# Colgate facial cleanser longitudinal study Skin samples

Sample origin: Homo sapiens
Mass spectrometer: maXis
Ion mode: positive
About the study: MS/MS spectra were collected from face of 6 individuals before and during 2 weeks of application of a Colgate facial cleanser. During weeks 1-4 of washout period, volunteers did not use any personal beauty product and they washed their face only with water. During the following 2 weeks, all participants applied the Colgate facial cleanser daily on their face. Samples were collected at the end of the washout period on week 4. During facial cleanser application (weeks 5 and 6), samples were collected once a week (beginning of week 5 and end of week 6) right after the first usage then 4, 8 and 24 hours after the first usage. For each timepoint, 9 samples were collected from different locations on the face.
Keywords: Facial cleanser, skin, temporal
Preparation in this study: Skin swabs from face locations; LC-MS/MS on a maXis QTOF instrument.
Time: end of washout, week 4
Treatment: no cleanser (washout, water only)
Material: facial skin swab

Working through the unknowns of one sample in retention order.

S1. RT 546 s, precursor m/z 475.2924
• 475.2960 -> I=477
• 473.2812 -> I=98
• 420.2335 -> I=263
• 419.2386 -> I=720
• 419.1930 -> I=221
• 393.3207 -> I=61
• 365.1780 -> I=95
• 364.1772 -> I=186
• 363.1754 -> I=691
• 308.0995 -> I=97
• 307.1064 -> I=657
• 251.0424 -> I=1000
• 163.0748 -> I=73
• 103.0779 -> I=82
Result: Tentative composition C28H44O4P+. A better scan would help confirm this.

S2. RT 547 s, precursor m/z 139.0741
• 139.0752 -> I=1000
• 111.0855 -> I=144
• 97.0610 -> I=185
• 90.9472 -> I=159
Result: Tentative composition C8H11O2+. A better scan would help confirm this.

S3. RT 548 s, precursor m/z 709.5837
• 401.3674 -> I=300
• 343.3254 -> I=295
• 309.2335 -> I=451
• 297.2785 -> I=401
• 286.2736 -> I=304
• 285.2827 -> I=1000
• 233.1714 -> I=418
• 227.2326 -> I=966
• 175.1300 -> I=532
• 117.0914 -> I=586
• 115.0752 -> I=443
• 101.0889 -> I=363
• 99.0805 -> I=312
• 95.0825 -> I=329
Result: Tentative composition C39H81O10+. A better scan would help confirm this. Some main peaks are unassigned, so the spectrum may be mixed.

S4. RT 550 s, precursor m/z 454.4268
• 454.4240 -> I=208 precursor
• 436.3481 -> I=98
• 401.2797 -> I=92
• 326.1998 -> I=134
• 255.2559 -> I=90
• 254.2732 -> I=119
• 244.2176 -> I=347
• 227.2059 -> I=180
• 226.2177 -> I=1000 C14H28NO+
• 216.1926 -> I=141
• 124.0850 -> I=103
• 114.0944 -> I=98
• 95.0881 -> I=129
• 87.0492 -> I=95
Result: Tentative composition C28H56NO3+. Estimated probability 0.58.

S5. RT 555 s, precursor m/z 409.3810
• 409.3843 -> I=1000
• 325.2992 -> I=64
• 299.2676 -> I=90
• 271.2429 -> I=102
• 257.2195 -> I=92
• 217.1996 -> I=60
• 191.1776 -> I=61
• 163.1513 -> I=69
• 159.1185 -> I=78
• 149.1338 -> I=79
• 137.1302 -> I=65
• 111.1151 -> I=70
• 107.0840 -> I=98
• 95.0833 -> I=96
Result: Tentative composition C30H49+.

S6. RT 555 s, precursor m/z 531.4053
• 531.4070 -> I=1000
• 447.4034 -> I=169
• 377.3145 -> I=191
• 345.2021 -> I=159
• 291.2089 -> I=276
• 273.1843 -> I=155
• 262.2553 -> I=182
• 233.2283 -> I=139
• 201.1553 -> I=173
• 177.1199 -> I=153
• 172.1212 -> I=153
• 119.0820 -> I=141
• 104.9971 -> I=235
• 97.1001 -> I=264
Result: Tentative composition C30H59O5S+. A better scan would help confirm this.

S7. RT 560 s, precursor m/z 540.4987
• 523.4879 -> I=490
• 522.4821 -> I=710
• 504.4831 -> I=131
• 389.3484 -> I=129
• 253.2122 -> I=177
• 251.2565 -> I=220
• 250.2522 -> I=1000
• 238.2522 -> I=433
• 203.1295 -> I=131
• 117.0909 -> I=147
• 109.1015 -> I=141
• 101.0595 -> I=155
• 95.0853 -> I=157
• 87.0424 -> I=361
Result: Ion formula C33H66NO4+; adduct and structure open.

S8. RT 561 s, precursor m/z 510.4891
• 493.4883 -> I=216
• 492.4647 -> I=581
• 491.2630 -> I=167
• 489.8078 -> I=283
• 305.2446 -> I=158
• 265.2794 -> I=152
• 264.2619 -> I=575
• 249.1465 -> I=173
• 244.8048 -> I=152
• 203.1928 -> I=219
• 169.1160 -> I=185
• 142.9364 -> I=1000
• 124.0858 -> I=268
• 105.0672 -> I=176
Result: Ion formula C32H64NO3+; adduct and structure open. A better scan would help confirm this. Some main peaks are unassigned, so the spectrum may be mixed.

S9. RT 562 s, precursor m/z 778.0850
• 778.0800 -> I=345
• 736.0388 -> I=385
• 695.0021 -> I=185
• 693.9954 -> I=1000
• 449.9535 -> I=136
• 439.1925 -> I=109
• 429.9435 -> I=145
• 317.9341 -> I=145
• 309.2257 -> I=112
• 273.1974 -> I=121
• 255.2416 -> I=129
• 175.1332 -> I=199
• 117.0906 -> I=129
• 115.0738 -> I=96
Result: Precursor loses C3H6 to 736.0388.

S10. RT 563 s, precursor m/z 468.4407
• 468.4404 -> I=166 precursor
• 465.2589 -> I=63
• 439.3506 -> I=89
• 272.2505 -> I=84
• 254.2452 -> I=112 C16H32NO+
• 245.2268 -> I=140 C18H29+
• 244.2284 -> I=511 C14H30NO2+
• 227.2181 -> I=306
• 226.2164 -> I=1000 C14H28NO+
• 193.1186 -> I=77
• 188.0678 -> I=65
• 173.1365 -> I=62
• 139.1130 -> I=82
• 114.0946 -> I=83
Result: Tentative composition C29H58NO3+. A better scan would help confirm this. Estimated probability 0.88.

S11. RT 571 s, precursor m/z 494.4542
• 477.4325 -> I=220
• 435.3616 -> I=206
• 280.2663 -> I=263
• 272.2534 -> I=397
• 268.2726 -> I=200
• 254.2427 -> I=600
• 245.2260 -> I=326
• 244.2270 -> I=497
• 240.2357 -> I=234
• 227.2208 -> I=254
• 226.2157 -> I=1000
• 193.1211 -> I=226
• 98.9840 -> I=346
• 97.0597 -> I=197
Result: Tentative composition C31H60NO3+. A better scan would help confirm this. Some main peaks are unassigned, so the spectrum may be mixed.

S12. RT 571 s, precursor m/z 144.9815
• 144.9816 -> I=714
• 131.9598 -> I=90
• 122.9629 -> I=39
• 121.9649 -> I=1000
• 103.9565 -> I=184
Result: Likely inorganic or metal-containing ion. Estimated probability 0.80.

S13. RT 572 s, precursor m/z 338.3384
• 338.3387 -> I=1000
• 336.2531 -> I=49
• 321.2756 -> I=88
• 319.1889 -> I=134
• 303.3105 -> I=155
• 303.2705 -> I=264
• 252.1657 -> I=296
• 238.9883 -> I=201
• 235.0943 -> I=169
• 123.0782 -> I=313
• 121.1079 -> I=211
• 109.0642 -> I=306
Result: Tentative composition C22H44NO+. A better scan would help confirm this.

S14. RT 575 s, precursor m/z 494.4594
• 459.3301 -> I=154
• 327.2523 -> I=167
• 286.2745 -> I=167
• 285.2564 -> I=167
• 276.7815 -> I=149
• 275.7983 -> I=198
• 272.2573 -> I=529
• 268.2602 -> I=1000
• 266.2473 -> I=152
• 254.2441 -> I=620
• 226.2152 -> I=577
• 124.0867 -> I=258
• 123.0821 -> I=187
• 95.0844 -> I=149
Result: Tentative composition C31H60NO3+. A better scan would help confirm this. Some main peaks are unassigned, so the spectrum may be mixed.

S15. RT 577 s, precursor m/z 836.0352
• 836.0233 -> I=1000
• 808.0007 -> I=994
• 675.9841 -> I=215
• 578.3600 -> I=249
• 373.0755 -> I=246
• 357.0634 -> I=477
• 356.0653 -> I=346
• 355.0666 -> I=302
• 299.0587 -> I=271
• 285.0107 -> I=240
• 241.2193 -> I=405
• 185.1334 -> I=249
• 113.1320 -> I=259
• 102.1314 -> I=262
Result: Precursor loses C2H4 to 808.0007. Small ions: 113.1320 C8H17+.

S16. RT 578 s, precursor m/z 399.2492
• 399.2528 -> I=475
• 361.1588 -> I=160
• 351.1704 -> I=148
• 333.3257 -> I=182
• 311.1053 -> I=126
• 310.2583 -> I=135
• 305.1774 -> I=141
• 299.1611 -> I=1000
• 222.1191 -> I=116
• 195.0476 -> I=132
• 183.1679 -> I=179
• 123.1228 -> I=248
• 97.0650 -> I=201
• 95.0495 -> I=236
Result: [M+H]+ of C18H39O7P; a weak lead is Tri(butoxyethyl)phosphate, CCCCOCCOP(=O)(OCCOCCCC)OCCOCCCC or something close to it.

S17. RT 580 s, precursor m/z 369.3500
• 369.3506 -> I=1000 precursor
• 287.2754 -> I=36
• 261.2552 -> I=31 C19H33+ (C8H12 lost)
• 259.2427 -> I=40 C19H31+ (C8H14 lost)
• 243.2081 -> I=92
• 233.2267 -> I=32 C17H29+ (C10H16 lost)
• 215.1793 -> I=39 C16H23+ (C11H22 lost)
• 175.1479 -> I=112 C13H19+ (C14H26 lost)
• 161.1310 -> I=94 C12H17+
• 147.1137 -> I=45
• 137.1322 -> I=40 C10H17+
• 135.1170 -> I=51 C10H15+
• 121.0998 -> I=37 C9H13+
• 95.0854 -> I=43 C7H11+
Result: Tentatively Cholesterol, CC(C)CCCC(C)C1CCC2C3CC=C4CC(O)CCC4(C)C3CCC12C (C27H46O, [M+H-H2O]+). Estimated probability 0.59.
Candidates for C27H46O [M+H-H2O]+, with the chance of each: 0.59 Cholesterol, CC(C)CCCC(C)C1CCC2C3CC=C4CC(O)CCC4(C)C3CCC12C | 0.41 other

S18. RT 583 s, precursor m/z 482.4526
• 461.2827 -> I=59
• 447.3531 -> I=51
• 301.3001 -> I=81
• 300.2885 -> I=130 C18H38NO2+ (C12H22O lost)
• 283.2811 -> I=59
• 282.2842 -> I=70
• 273.2625 -> I=118
• 272.2568 -> I=462 C16H34NO2+
• 267.1541 -> I=58
• 255.2530 -> I=177
• 254.2453 -> I=1000 C16H32NO+
• 244.2249 -> I=199 C14H30NO2+
• 226.2148 -> I=637 C14H28NO+
• 152.1460 -> I=52
Result: Likely formula C30H59NO3 ([M+H]+, ion C30H60NO3+). Likely class: Fatty Acyls. A better scan would help confirm this. Estimated probability 0.87.

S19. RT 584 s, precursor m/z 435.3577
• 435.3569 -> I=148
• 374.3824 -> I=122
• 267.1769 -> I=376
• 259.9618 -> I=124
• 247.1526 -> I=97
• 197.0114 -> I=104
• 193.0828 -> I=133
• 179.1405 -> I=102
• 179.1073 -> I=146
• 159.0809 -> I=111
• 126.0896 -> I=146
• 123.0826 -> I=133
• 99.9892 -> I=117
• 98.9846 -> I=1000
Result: Likely formula C24H51O4P ([M+H]+, ion C24H52O4P+).

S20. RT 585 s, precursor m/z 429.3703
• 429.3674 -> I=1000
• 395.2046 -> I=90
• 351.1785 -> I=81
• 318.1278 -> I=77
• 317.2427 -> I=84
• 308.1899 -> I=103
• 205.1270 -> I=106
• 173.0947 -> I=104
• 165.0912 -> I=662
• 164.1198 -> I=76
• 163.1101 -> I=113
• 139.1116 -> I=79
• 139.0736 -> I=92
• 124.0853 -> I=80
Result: Candidate ion formulas, none certain: C29H49O2+, score 0.30.

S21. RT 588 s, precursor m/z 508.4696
• 508.4659 -> I=132 precursor
• 308.2966 -> I=146 C20H38NO+
• 282.2774 -> I=264 C18H36NO+
• 280.2614 -> I=285 C18H34NO+
• 273.2574 -> I=87 C20H33+
• 272.2606 -> I=458
• 256.2495 -> I=90
• 255.2438 -> I=110
• 254.2462 -> I=1000 C16H32NO+
• 244.2238 -> I=500
• 227.2197 -> I=313
• 226.2152 -> I=778 C14H28NO+
• 183.2079 -> I=174
• 123.0459 -> I=82
Result: Probably Cer 32:2;O2, C32H61NO3, as [M+H]+. Estimated probability 0.87.

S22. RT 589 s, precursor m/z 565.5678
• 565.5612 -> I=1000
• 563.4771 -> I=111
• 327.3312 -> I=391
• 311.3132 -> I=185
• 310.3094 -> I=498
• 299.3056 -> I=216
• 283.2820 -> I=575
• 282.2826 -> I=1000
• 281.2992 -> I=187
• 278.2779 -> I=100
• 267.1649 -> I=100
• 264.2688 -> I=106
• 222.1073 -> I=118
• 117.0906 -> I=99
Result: Ion formula C36H73N2O2+; adduct and structure open. A better scan would help confirm this. Some main peaks are unassigned, so the spectrum may be mixed.

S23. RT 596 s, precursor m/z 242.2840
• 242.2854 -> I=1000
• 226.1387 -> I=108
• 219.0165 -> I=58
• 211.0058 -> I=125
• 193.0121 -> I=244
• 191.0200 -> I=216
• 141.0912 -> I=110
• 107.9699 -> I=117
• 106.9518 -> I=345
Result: Tentative composition C16H36N+.

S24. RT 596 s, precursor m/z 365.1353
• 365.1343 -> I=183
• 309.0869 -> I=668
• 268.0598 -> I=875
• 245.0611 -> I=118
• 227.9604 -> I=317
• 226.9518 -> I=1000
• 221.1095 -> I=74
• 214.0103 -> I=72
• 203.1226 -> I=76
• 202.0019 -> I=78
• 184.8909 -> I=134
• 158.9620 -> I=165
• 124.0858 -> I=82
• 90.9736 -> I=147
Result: Tentative composition C20H22NaO5+. This ion alone may not settle the call. Some main peaks are unassigned, so the spectrum may be mixed.

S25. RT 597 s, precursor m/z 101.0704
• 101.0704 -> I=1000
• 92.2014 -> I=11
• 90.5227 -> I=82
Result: Tentative composition C4H9N2O+. A better scan would help confirm this.

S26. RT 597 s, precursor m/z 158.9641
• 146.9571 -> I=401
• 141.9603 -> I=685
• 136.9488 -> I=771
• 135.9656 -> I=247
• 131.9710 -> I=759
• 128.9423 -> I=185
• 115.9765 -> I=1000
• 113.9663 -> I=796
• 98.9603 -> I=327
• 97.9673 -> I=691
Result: Likely inorganic or metal-containing ion. A better scan would help confirm this. Estimated probability 0.76.

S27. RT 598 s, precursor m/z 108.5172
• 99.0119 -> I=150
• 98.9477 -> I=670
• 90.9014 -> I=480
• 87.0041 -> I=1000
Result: Likely inorganic or metal-containing ion. A better scan would help confirm this. Estimated probability 0.77.

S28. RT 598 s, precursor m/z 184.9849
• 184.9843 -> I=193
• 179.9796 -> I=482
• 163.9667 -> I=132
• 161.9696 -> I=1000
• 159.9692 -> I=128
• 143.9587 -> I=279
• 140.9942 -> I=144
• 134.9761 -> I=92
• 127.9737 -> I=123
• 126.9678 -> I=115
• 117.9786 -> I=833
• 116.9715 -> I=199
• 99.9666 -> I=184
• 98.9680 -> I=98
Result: Likely inorganic or metal-containing ion. Estimated probability 0.80.

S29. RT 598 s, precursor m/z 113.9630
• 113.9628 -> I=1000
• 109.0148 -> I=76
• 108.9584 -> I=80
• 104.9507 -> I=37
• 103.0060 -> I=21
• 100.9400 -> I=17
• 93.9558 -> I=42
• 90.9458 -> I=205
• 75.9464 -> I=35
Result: Likely inorganic or metal-containing ion. Estimated probability 0.80.
